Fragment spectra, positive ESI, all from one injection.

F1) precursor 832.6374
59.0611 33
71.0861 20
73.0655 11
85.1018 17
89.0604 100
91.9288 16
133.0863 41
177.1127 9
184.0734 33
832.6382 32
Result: Low-mass fragments fit 89.0604 C4H9O2+, 85.1018 C6H13+, 73.0655 C4H9O+, 71.0861 C5H11+, 59.0611 C2H7N2+. Commonly read as 89.0604 (polyethylene glycol unit), though other structures fit. RT = 5.6 min

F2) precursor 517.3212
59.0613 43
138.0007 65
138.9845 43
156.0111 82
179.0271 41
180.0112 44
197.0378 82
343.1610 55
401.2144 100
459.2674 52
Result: Low-mass fragments fit 59.0613 C2H7N2+. RT = 5.6 min

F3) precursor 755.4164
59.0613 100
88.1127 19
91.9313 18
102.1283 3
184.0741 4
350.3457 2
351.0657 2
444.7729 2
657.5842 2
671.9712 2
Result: Low-mass fragments fit 88.1127 C5H14N+, 59.0613 C2H7N2+. RT = 5.6 min

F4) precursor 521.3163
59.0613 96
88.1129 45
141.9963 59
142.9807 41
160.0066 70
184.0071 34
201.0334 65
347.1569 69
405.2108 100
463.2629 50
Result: Low-mass fragments fit 88.1129 C5H14N+, 59.0613 C2H7N2+. RT = 5.6 min

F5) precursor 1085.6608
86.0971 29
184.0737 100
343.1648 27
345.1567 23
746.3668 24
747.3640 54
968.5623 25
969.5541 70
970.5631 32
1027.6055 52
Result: Low-mass fragments fit 86.0971 C5H12N+. RT = 5.6 min

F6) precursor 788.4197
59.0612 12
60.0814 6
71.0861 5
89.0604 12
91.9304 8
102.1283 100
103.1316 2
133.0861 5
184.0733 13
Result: Low-mass fragments fit 102.1283 C6H16N+, 89.0604 C4H9O2+, 60.0814 C3H10N+, 59.0612 C2H7N2+. RT = 5.6 min

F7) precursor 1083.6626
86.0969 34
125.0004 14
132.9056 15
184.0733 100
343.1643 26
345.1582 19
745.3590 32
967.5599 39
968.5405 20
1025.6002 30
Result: Low-mass fragments fit 86.0969 C5H12N+. RT = 5.6 min

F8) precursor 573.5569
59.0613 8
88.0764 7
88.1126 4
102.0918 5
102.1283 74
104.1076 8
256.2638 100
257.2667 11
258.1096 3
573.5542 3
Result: Tentative formulas, best first: C34H73N2O4+ (83% of fragment height). Under C34H73N2O4+: assigned ions: 256.2638 C16H34NO+, 104.1076 C5H14NO+, 102.1283 C6H16N+, 102.0918 C5H12NO+, 88.1126 C5H14N+, 88.0764 C4H10NO+, 59.0613 C2H7N2+. RT = 5.7 min

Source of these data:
Organism: Homo sapiens
Acquired on: Q-Exactive
Preparation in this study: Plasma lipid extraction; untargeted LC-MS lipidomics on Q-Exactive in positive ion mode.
Clinical group: normal control
Material: plasma
Method: positive mode LC-MS, Q-Exactive
Dataset: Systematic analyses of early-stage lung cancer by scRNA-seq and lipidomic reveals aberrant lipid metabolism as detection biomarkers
